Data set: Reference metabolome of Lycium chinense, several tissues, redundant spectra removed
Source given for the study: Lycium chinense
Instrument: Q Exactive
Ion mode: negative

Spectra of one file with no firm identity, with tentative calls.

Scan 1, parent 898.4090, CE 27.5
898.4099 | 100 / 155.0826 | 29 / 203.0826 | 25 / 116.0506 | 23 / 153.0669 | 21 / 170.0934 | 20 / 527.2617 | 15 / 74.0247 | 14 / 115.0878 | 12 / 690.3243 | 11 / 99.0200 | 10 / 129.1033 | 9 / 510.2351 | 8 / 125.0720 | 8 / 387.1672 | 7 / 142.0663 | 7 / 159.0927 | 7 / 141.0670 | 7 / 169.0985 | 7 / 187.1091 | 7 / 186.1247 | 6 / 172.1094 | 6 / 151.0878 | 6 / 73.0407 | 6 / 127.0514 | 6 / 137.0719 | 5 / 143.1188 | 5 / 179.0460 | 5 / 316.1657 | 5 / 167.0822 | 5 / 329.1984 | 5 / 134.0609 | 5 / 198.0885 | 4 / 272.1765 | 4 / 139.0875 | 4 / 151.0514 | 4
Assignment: By mass alone: 172.1094 C7H14N3O2-, 169.0985 C8H13N2O2-, 159.0927 C10H11N2-, 155.0826 C7H11N2O2-, 151.0878 C8H11N2O-, 142.0663 C10H8N-, 141.0670 C6H9N2O2-, 129.1033 C6H13N2O-, 127.0514 C5H7N2O2-, 125.0720 C6H9N2O-, 116.0506 C8H6N-, 115.0878 C5H11N2O-, 99.0200 C3H3N2O2-, 74.0247 C2H4NO2-, 73.0407 C2H5N2O-. Often a marker: 74.0247 (glycinate); isomers are possible. No confident formula. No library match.

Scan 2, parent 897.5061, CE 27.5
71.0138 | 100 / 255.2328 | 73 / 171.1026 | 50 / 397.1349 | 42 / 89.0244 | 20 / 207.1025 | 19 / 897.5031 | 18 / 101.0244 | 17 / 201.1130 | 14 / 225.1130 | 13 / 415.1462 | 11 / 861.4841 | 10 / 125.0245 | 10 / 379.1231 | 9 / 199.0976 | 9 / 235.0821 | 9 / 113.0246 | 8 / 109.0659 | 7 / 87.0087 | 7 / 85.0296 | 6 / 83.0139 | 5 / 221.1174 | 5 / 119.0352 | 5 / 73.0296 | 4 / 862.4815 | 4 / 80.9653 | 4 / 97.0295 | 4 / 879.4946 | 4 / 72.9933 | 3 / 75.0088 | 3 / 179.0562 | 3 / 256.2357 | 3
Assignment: Ion C43H77O19-, likely [M-H]- of C43H78O19; structure open. Confidence 0.80.
Fragment ions: m/z 897.5031 C43H77O19- (precursor) | m/z 415.1462 C15H27O13- | m/z 255.2328 C16H31O2- | m/z 235.0821 C9H15O7- | m/z 225.1130 C12H17O4- | m/z 207.1025 C12H15O3- | m/z 201.1130 C10H17O4- | m/z 199.0976 C10H15O4- | m/z 171.1026 C9H15O3- | m/z 125.0245 C6H5O3- | m/z 119.0352 C4H7O4- | m/z 113.0246 C5H5O3- | m/z 109.0659 C7H9O- | m/z 101.0244 C4H5O3- | m/z 97.0295 C5H5O2- | m/z 89.0244 C3H5O3- | m/z 87.0087 C3H3O3- | m/z 85.0296 C4H5O2- | m/z 83.0139 C4H3O2- | m/z 73.0296 C3H5O2- | m/z 71.0138 C3H3O2-

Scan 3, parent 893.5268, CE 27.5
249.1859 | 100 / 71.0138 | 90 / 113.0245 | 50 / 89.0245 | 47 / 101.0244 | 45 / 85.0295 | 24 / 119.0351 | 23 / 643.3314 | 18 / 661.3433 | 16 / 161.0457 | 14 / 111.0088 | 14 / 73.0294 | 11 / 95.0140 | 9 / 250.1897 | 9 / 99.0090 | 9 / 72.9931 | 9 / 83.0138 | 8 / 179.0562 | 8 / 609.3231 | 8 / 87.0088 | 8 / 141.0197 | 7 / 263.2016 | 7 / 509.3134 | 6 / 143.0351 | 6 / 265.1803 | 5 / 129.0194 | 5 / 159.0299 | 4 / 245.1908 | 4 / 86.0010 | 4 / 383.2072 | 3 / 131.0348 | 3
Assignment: By mass alone: 141.0197 C6H5O4-, 113.0245 C5H5O3-, 111.0088 C5H3O3-, 101.0244 C4H5O3-, 99.0090 C4H3O3-, 95.0140 C5H3O2-, 89.0245 C3H5O3-, 87.0088 C3H3O3-, 85.0295 C4H5O2-, 83.0138 C4H3O2-, 73.0294 C3H5O2-, 72.9931 C2HO3-, 71.0138 C3H3O2-. Often a marker: 113.0245 (hexuronic acid or hexose fragment), 89.0245 (lactate); isomers are possible. No confident formula. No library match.

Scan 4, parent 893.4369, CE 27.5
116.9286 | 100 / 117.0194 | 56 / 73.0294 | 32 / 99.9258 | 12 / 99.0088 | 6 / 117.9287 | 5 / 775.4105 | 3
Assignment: By mass alone: 99.0088 C4H3O3-, 73.0294 C3H5O2-. No confident formula. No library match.

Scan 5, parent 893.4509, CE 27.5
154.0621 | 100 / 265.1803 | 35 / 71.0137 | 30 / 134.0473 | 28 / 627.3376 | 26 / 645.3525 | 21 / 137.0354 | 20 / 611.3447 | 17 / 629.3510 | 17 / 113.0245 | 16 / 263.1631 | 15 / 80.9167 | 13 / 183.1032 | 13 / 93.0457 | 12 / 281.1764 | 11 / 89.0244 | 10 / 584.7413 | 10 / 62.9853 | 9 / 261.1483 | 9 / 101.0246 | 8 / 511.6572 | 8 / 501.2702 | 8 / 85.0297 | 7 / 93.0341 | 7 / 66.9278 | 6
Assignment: By mass alone: 154.0621 C6H8N3O2-, 134.0473 C5H4N5-, 113.0245 C5H5O3-, 101.0246 C4H5O3-, 93.0457 C5H5N2-, 89.0244 C3H5O3-, 85.0297 C4H5O2-, 71.0137 C3H3O2-. Often a marker: 134.0473 (deprotonated adenine), 113.0245 (hexuronic acid or hexose fragment); isomers are possible. No confident formula. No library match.

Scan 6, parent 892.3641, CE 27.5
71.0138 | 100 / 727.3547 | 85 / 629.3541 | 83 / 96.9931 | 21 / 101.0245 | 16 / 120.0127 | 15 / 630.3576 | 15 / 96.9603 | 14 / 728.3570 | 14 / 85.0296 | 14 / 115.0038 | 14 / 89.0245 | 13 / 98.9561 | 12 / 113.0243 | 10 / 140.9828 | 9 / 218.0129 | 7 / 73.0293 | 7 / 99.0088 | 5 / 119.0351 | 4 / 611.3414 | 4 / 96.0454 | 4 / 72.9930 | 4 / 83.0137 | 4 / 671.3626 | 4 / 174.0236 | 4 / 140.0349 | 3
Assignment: By mass alone: 115.0038 C4H3O4-, 113.0243 C5H5O3-, 101.0245 C4H5O3-, 89.0245 C3H5O3-, 85.0296 C4H5O2-, 73.0293 C3H5O2-, 71.0138 C3H3O2-. No confident formula. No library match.

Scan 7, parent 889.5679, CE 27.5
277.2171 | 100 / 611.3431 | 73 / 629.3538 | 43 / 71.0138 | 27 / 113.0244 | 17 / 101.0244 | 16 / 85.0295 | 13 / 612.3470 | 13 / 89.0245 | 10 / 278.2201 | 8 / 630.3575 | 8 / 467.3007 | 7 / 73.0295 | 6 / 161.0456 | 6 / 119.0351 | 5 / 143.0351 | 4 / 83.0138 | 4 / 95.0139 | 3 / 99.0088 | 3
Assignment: By mass alone: 113.0244 C5H5O3-, 101.0244 C4H5O3-, 89.0245 C3H5O3-, 85.0295 C4H5O2-, 73.0295 C3H5O2-, 71.0138 C3H3O2-. Often a marker: 113.0244 (hexuronic acid or hexose fragment); isomers are possible. No confident formula. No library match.

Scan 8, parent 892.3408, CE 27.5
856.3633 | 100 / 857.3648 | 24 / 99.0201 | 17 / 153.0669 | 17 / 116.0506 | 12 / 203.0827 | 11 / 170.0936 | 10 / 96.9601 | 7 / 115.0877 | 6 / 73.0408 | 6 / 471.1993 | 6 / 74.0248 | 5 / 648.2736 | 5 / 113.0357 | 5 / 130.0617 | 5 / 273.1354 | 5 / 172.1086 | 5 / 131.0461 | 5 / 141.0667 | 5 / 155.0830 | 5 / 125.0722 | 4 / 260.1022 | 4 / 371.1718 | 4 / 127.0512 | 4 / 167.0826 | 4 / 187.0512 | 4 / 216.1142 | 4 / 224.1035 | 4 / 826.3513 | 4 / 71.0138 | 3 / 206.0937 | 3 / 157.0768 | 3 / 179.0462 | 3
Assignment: By mass alone: 170.0936 C7H12N3O2-, 116.0506 C8H6N-, 115.0877 C5H11N2O-, 99.0201 C3H3N2O2-, 74.0248 C2H4NO2-, 73.0408 C2H5N2O-. No confident formula. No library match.

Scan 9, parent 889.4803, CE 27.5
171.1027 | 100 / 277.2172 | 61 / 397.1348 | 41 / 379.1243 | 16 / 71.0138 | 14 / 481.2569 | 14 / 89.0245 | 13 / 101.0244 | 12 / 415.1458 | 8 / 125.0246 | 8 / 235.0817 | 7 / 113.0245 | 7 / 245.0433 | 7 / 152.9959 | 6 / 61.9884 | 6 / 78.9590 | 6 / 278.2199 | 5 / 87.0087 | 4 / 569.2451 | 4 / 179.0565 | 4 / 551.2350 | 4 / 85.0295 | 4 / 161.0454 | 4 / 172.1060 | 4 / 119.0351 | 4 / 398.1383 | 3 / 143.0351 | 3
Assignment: Ion formula probably C44H73O18-. Confidence 0.64.
Fragment ions: m/z 569.2451 C24H41O15- | m/z 551.2350 C24H39O14- | m/z 415.1458 C15H27O13- | m/z 277.2172 C18H29O2- | m/z 179.0565 C6H11O6- | m/z 171.1027 C9H15O3- | m/z 125.0246 C6H5O3- | m/z 113.0245 C5H5O3- | m/z 101.0244 C4H5O3- | m/z 89.0245 C3H5O3- | m/z 87.0087 C3H3O3- | m/z 85.0295 C4H5O2- | m/z 71.0138 C3H3O2-

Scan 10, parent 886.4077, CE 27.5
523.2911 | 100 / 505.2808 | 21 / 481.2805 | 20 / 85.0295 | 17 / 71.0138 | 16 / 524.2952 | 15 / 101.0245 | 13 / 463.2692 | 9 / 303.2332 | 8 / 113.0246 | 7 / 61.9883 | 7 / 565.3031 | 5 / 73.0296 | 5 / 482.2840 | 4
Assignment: By mass alone: 113.0246 C5H5O3-, 101.0245 C4H5O3-, 85.0295 C4H5O2-, 71.0138 C3H3O2-. No confident formula. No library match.

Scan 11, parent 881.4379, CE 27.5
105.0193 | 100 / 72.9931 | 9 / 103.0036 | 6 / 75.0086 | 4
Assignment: By mass alone: 105.0193 C3H5O4-, 103.0036 C3H3O4-, 72.9931 C2HO3-. No confident formula. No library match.

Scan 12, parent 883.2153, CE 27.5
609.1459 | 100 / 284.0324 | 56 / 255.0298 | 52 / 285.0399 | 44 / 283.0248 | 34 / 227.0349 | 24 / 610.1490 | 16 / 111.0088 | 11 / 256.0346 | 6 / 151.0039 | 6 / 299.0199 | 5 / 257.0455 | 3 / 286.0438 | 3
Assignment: Ion C38H43O24-, likely [M-H]- of C38H44O24; structure open. Confidence 0.82.
Fragment ions: m/z 609.1459 C27H29O16- | m/z 227.0349 C13H7O4- | m/z 111.0088 C5H3O3-

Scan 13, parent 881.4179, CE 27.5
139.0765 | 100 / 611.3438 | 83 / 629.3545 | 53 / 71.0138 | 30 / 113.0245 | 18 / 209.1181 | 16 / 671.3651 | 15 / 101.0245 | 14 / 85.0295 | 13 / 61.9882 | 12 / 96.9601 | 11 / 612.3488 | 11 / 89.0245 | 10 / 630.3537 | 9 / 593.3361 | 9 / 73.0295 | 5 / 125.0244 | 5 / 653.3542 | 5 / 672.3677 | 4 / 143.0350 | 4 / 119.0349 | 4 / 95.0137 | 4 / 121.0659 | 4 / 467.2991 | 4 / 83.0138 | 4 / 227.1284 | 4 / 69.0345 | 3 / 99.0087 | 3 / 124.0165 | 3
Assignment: By mass alone: 113.0245 C5H5O3-, 101.0245 C4H5O3-, 89.0245 C3H5O3-, 85.0295 C4H5O2-, 73.0295 C3H5O2-, 71.0138 C3H3O2-. Often a marker: 113.0245 (hexuronic acid or hexose fragment); isomers are possible. No confident formula. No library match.

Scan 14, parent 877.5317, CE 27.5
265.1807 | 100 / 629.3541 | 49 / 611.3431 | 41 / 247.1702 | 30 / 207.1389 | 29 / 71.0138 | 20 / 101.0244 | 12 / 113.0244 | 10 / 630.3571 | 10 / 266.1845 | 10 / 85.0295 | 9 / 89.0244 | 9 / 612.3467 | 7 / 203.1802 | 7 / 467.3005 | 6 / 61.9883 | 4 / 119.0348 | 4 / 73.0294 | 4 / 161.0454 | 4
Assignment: By mass alone: 113.0244 C5H5O3-, 101.0244 C4H5O3-, 89.0244 C3H5O3-, 85.0295 C4H5O2-, 71.0138 C3H3O2-. No confident formula. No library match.

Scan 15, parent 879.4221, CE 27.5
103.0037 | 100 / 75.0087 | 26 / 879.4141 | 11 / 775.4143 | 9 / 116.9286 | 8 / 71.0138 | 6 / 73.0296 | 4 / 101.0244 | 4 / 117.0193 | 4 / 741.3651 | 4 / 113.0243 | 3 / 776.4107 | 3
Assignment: By mass alone: 103.0037 C3H3O4-, 75.0087 C2H3O3-, 71.0138 C3H3O2-. No confident formula. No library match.

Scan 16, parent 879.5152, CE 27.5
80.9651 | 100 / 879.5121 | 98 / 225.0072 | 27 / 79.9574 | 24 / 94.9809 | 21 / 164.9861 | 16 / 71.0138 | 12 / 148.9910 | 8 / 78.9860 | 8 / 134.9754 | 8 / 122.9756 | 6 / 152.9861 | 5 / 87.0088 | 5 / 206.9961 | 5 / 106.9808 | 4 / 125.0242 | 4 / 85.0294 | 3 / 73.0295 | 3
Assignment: Ion formula probably C44H79O15S-. Confidence 0.63.
Fragment ions: m/z 879.5121 C44H79O15S- (precursor) | m/z 225.0072 C6H9O7S- | m/z 164.9861 C4H5O5S- | m/z 152.9861 C3H5O5S- | m/z 148.9910 C4H5O4S- | m/z 134.9754 C3H3O4S- | m/z 125.0242 C6H5O3- | m/z 122.9756 C2H3O4S- | m/z 106.9808 C2H3O3S- | m/z 94.9809 CH3O3S- | m/z 87.0088 C3H3O3- | m/z 80.9651 HO3S- | m/z 78.9860 CH3O2S- | m/z 71.0138 C3H3O2-
